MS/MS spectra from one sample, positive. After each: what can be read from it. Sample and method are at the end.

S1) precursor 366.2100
109.1014 (5) <C8H13+>
114.0551 (31) <C5H8NO2+>
120.0480 (10) <C4H10NOS+>
123.0807 (4)
149.0744 (10)
151.1118 (5) <C10H15O+>
169.0861 (11) <C9H13O3+>
169.1226 (11) <C10H17O2+>
191.0853 (100) <C15H11+>
303.1373 (38)
-> Tentative composition C20H32NO3S+. Confidence 0.76. RT = 2.0 min.
Possible structures (probability): ethyl dibunate, CCOS(=O)(=O)c1cc(C(C)(C)C)cc2cc(C(C)(C)C)ccc12 as [M+NH4]+: 30% | CC(NCCCCCCCC(=O)O)C(O)c1ccc2c(c1)CCCS2 as [M+H]+ (in silico): 3% | something else: 67%

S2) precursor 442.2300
85.0286 (7) <C4H5O2+>
95.0857 (17) <C7H11+>
113.0963 (17) <C7H13O+>
127.0390 (6) <C6H7O3+>
131.1065 (5) <C7H15O2+>
145.0489 (4) <C6H9O4+>
151.0393 (100) <C8H7O3+>
227.1288 (4)
245.1382 (13) <C12H21O5+>
280.1182 (4)
-> Likely formula C18H32O11 ([M+NH4]+, ion C18H36NO11+). A better scan would help confirm this. Confidence 0.79. RT = 2.1 min

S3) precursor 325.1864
83.0857 (9) <C6H11+>
85.0285 (5) <C4H5O2+>
89.0599 (77) <C4H9O2+>
101.0963 (30) <C6H13O+>
107.0704 (74) <C4H11O3+>
163.1331 (100) <C8H19O3+>
-> [M+H]+ of C14H28O8; probably CCCCOCCOCCOC1OC(CO)C(O)C(O)C1O or a near isomer. Class: Organooxygen compounds. Confidence 0.72. RT = 2.2 min.
Possible structures for C14H28O8 [M+H]+ (probability): CCCCOCCOCCOC1OC(CO)C(O)C(O)C1O: 72% | something else: 28%

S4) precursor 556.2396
119.0494 (34) <C8H7O+>
131.0492 (50) <C9H7O+>
137.0599 (100) <C8H9O2+>
151.0756 (37) <C9H11O2+>
161.0598 (39) <C10H9O2+>
163.0756 (99) <C10H11O2+>
175.0757 (39) <C11H11O2+>
179.0704 (29) <C10H11O3+>
187.0755 (25) <C12H11O2+>
309.1125 (34)
-> Tentatively COc1cc(C(OC2OC(CO)C(O)C(O)C2O)C(CO)Oc2ccc(C=CCO)cc2OC)ccc1O or a related isomer (C26H34O12, [M+NH4]+). Confidence 0.53. RT = 2.2 min.
Possible structures for C26H34O12 [M+NH4]+ (probability): Citrusin A, COc1cc(C=CCO)ccc1OC(CO)C(O)c1ccc(OC2OC(CO)C(O)C(O)C2O)c(OC)c1: 30% | COc1ccc(C(OC2OC(CO)C(O)C(O)C2O)C(CO)Oc2ccc(C=CCO)cc2OC)cc1O: 13% | COc1cc(C(OC2OC(CO)C(O)C(O)C2O)C(CO)Oc2ccc(C=CCO)cc2OC)ccc1O: 11% | COc1cc(C(O)C(CO)Oc2ccc(C=CCOC3OC(CO)C(O)C(O)C3O)cc2OC)ccc1O: 7% | COc1cc(C(O)C(COC2OC(CO)C(O)C(O)C2O)Oc2ccc(C=CCO)cc2OC)ccc1O: 7% | something else: 32%

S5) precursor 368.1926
85.0287 (34) <C4H5O2+>
97.0287 (21) <C5H5O2+>
97.1014 (11) <C7H13+>
105.0185 (13) <C3H5O4+>
109.0287 (17) <C6H5O2+>
125.0961 (23) <C8H13O+>
127.0389 (36) <C6H7O3+>
145.0493 (23) <C6H9O4+>
171.1017 (32) <C9H15O3+>
189.1125 (100) <C9H17O4+>
-> Likely formula C15H26O9 ([M+NH4]+, ion C15H30NO9+). Confidence 0.79. RT = 2.3 min

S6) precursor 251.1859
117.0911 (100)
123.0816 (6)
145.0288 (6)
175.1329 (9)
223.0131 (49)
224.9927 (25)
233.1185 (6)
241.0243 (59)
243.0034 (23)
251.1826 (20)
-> Tentative composition C12H27O5+. Possibly formed in the source. Much of the strong signal is not assigned to this ion. RT = 2.4 min

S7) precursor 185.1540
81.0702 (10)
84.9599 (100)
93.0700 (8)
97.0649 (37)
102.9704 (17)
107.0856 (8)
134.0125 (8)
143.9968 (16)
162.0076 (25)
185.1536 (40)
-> Likely formula C11H20O2 ([M+H]+, ion C11H21O2+). Much of the strong signal is not assigned to this ion. RT = 2.5 min

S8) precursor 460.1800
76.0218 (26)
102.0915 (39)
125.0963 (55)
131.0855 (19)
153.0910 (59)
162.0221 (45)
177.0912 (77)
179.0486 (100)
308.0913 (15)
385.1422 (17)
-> Formula candidates: C24H30NO6S+ (96% of fragment height). Under C24H30NO6S+: main product ions: 308.0913 C18H14NO4+, 179.0486 C13H7O+, 177.0912 C11H13O2+, 162.0221 C5H8NO3S+, 153.0910 C9H13O2+, 131.0855 C10H11+, 125.0963 C8H13O+, 102.0915 C5H12NO+, 76.0218 C2H6NS+. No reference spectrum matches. RT = 2.6 min

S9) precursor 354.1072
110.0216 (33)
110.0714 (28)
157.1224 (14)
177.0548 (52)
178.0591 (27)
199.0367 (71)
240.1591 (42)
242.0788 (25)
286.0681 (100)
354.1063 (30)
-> Low-mass fragments fit 110.0714 C5H8N3+. No confident formula. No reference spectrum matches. RT = 2.6 min

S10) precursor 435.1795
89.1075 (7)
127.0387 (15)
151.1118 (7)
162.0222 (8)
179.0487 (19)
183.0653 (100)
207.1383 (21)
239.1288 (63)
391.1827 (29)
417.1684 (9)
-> Low-mass fragments fit 151.1118 C10H15O+, 89.1075 C4H13N2+. Formula candidates: C18H31N2O8S+ (87% of fragment height). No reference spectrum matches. RT = 2.6 min

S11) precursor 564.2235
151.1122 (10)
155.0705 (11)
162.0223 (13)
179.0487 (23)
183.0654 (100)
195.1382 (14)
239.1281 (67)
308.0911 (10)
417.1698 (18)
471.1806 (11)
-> Formula candidates: C31H34NO9+ (93% of fragment height). The first would be C31H33NO9 as [M+H]+. Under C31H34NO9+: fragment formulas: 471.1806 C29H27O6+, 417.1698 C26H25O5+, 308.0911 C18H14NO4+, 239.1281 C13H19O4+, 195.1382 C12H19O2+, 183.0654 C9H11O4+, 179.0487 C13H7O+, 155.0705 C8H11O3+, 151.1122 C10H15O+. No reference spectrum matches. RT = 2.6 min

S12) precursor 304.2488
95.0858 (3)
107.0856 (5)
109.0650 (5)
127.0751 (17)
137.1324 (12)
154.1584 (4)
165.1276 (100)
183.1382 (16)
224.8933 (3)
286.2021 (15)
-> Formula candidates: C16H34NO4+ (65% of fragment height). Under C16H34NO4+: assigned ions: 165.1276 C11H17O+, 137.1324 C10H17+, 127.0751 C7H11O2+, 109.0650 C7H9O+, 107.0856 C8H11+. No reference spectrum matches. RT = 2.6 min

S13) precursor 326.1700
110.0716 (28) <C5H8N3+>
125.0961 (23) <C8H13O+>
156.0771 (82) <C6H10N3O2+>
189.1127 (31) <C9H17O4+>
194.1175 (67) <C11H16NO2+>
212.1284 (22) <C11H18NO3+>
222.1128 (82) <C12H16NO3+>
240.1232 (100) <C12H18NO4+ (loss of C3H6N2O)>
258.1340 (53) <C12H20NO5+ (loss of C3H4N2)>
326.1720 (32) <precursor>
-> Likely formula C15H23N3O5 ([M+H]+, ion C15H24N3O5+). Class: Carboxylic acids and derivatives. Confidence 0.70. RT = 2.7 min

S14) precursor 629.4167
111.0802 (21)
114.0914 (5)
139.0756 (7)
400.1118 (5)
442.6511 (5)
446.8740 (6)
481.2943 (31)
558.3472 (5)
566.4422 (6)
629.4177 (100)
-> Low-mass fragments fit 114.0914 C6H12NO+. Formula candidates: C36H57N2O7+ (64% of fragment height). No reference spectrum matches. RT = 2.7 min

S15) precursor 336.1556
88.0394 (33) <C3H6NO2+>
91.0544 (63) <C7H7+>
117.0700 (46) <C9H9+>
135.0809 (39) <C9H11O+>
136.1121 (31) <C9H14N+>
156.0773 (58) <C6H10N3O2+>
163.0758 (27) <C10H11O2+>
204.1018 (29) <C12H14NO2+>
250.1076 (100) <C13H16NO4+ (loss of C3H6N2O)>
268.1169 (44)
-> Tentative composition C16H22N3O5+. Confidence 0.60. RT = 2.8 min

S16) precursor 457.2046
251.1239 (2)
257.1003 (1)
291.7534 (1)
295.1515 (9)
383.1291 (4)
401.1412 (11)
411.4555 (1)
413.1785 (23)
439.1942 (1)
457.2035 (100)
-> Neutral losses: C4H8 to 401.1412, C6H10O5 to 295.1515. No confident formula. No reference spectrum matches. RT = 2.8 min

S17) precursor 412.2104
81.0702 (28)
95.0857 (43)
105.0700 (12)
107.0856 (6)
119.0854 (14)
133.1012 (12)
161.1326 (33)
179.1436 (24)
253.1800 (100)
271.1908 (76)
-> Neutral losses: C2H8NO4P to 271.1908. Low-mass fragments fit 161.1326 C12H17+, 133.1012 C10H13+, 119.0854 C9H11+, 107.0856 C8H11+, 105.0700 C8H9+, 95.0857 C7H11+, 81.0702 C6H9+. Formula candidates: C17H35NO8P+ (95% of fragment height). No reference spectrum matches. RT = 2.9 min

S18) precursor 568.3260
86.0967 (17) <C5H12N+>
104.1071 (83) <C5H14NO+>
125.0001 (8) <C2H6O4P+>
184.0736 (100) <C5H15NO4P+>
452.2409 (12) <C20H39NO8P+>
532.3049 (6) <C26H47NO8P+ (loss of 2 H2O)>
550.3170 (9) <C26H49NO9P+ (loss of H2O)>
568.3234 (7) <precursor>
-> A weak lead: PC 18:1;O2, C26H50NO10P, [M+H]+. Confidence 0.83. RT = 3.0 min

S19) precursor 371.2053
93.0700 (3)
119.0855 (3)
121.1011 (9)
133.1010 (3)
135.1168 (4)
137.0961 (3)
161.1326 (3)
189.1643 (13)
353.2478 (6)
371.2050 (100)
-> Low-mass fragments fit 161.1326 C12H17+, 137.0961 C9H13O+, 135.1168 C10H15+, 133.1010 C10H13+, 121.1011 C9H13+, 119.0855 C9H11+, 93.0700 C7H9+. No confident formula. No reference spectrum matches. RT = 3.0 min

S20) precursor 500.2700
85.0287 (33) <C4H5O2+>
97.0287 (32) <C5H5O2+>
99.1170 (44) <C7H15+>
115.0392 (20) <C5H7O3+>
127.0396 (22) <C6H7O3+>
127.1122 (25) <C8H15O+>
133.0495 (15) <C5H9O4+>
145.0497 (18) <C6H9O4+>
189.1488 (100) <C10H21O3+>
201.1125 (15) <C10H17O4+>
-> Likely formula C21H38O12 ([M+NH4]+, ion C21H42NO12+). Class: Fatty Acyls. Confidence 0.90. RT = 3.1 min

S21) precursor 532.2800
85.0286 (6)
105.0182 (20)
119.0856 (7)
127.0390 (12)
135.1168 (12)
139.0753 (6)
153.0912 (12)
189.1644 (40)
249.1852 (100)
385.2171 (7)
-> Low-mass fragments fit 135.1168 C10H15+, 127.0390 C6H7O3+, 119.0856 C9H11+, 105.0182 C3H5O4+, 85.0286 C4H5O2+. No confident formula. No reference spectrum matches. RT = 3.1 min

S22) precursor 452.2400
86.0966 (13) <C5H12N+>
104.1071 (100) <C5H14NO+>
124.9998 (5) <C2H6O4P+>
151.1481 (5) <C11H19+>
169.1229 (3)
169.1586 (6) <C11H21O+>
184.0735 (96) <C5H15NO4P+>
304.1470 (3)
434.2248 (4)
452.2379 (25) <precursor>
-> Likely formula C20H38NO8P ([M+H]+, ion C20H39NO8P+). Class: Glycerophospholipids. Confidence 0.83. RT = 3.1 min

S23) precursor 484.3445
109.1012 (20) <C8H13+>
135.0806 (22) <C9H11O+>
148.1122 (44) <C10H14N+>
149.0965 (11) <C10H13O+>
166.1228 (29) <C10H16NO+>
177.1271 (19) <C12H17O+>
319.2258 (21) <C20H31O3+>
402.2642 (50) <C24H36NO4+ (loss of C6H10)>
466.3303 (19) <C30H44NO3+ (loss of H2O)>
484.3424 (100) <precursor>
-> Tentative composition C30H46NO4+. Confidence 0.61. RT = 3.5 min

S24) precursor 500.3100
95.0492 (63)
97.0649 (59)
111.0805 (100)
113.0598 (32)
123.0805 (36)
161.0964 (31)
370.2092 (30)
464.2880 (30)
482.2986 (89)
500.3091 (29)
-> The ion is C30H43O6+. Class: Steroids and steroid derivatives. The selected precursor is its M+1 isotope peak. Confidence 0.95. RT = 3.7 min

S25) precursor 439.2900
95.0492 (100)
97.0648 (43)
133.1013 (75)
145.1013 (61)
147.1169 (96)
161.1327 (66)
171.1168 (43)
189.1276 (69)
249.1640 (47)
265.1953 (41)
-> Low-mass fragments fit 171.1168 C13H15+, 161.1327 C12H17+, 147.1169 C11H15+, 145.1013 C11H13+, 133.1013 C10H13+, 97.0648 C6H9O+, 95.0492 C6H7O+. No confident formula. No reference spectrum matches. RT = 3.7 min

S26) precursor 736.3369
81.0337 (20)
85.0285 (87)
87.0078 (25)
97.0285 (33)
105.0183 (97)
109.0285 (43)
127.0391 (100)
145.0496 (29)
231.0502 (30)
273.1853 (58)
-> Low-mass fragments fit 127.0391 C6H7O3+, 109.0285 C6H5O2+, 105.0183 C3H5O4+, 97.0285 C5H5O2+, 87.0078 C3H3O3+, 85.0285 C4H5O2+, 81.0337 C5H5O+. Formula candidates: C33H54NO17+ (92% of fragment height). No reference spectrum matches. RT = 4.0 min

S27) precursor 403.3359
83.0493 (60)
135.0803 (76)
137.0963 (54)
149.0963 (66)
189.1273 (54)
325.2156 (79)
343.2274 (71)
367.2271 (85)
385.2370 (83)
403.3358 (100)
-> Low-mass fragments fit 149.0963 C10H13O+, 137.0963 C9H13O+, 83.0493 C5H7O+. No confident formula. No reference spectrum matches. RT = 4.2 min

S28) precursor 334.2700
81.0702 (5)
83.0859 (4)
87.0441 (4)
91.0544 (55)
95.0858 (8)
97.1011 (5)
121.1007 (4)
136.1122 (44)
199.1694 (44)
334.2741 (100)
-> Formula candidates: C16H36N3O4+ (93% of fragment height). Under C16H36N3O4+: peaks explained: 199.1694 C12H23O2+, 136.1122 C9H14N+, 121.1007 C9H13+, 97.1011 C7H13+, 95.0858 C7H11+, 91.0544 C7H7+, 87.0441 C4H7O2+, 83.0859 C6H11+, 81.0702 C6H9+. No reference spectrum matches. RT = 4.4 min

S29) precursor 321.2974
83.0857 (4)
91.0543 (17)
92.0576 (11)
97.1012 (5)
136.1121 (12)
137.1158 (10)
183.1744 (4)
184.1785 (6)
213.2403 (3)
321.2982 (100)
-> Low-mass fragments fit 97.1012 C7H13+, 91.0543 C7H7+, 83.0857 C6H11+. No confident formula. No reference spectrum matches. RT = 4.6 min

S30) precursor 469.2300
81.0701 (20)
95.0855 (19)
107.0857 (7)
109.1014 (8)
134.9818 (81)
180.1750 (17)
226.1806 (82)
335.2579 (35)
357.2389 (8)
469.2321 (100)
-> Low-mass fragments fit 109.1014 C8H13+, 107.0857 C8H11+, 95.0855 C7H11+, 81.0701 C6H9+. No confident formula. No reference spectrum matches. RT = 5.0 min

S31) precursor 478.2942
97.1014 (27) <C7H13+>
107.0856 (17) <C8H11+>
125.0963 (57) <C8H13O+>
153.0909 (13) <C9H13O2+>
189.1126 (30) <C9H17O4+>
203.1282 (40) <C10H19O4+>
227.1282 (14) <C12H19O4+>
259.1540 (100)
337.2742 (24) <C21H37O3+>
443.2639 (27)
-> The ion is C23H45NO7P+. Class: Glycerophospholipids. Confidence 0.98. RT = 5.0 min

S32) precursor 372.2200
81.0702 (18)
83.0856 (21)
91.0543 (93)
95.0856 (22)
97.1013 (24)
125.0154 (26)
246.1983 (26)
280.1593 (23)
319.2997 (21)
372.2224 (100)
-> Low-mass fragments fit 97.1013 C7H13+, 95.0856 C7H11+, 91.0543 C7H7+, 83.0856 C6H11+, 81.0702 C6H9+. Formula candidates: C19H34NO4S+ (72% of fragment height). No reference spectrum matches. RT = 5.2 min

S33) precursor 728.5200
79.0545 (7) <C6H7+>
81.0701 (27) <C6H9+>
93.0700 (11) <C7H9+>
95.0856 (25) <C7H11+>
107.0856 (8) <C8H11+>
109.1013 (13) <C8H13+>
121.1013 (8) <C9H13+>
169.0261 (7) <C4H10O5P+>
184.0735 (17) <C5H15NO4P+>
599.5038 (100) <C39H67O4+>
-> Tentative composition C40H75NO8P+. Class: Glycerophospholipids. Confidence 0.85. RT = 5.2 min

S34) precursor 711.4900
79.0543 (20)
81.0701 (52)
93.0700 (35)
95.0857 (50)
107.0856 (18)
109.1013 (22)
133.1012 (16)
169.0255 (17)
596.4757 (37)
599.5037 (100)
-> Low-mass fragments fit 133.1012 C10H13+, 109.1013 C8H13+, 107.0856 C8H11+, 95.0857 C7H11+, 93.0700 C7H9+, 81.0701 C6H9+, 79.0543 C6H7+. No confident formula. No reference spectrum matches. RT = 5.4 min

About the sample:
Species: Cucumis melo
MS platform: Q Exactive
Preparation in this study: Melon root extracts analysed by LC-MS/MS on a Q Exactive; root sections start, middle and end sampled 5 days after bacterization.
Time: 5 days
Treatment: uninoculated control
Material: root, middle section
Dataset: bacterized roots
MassIVE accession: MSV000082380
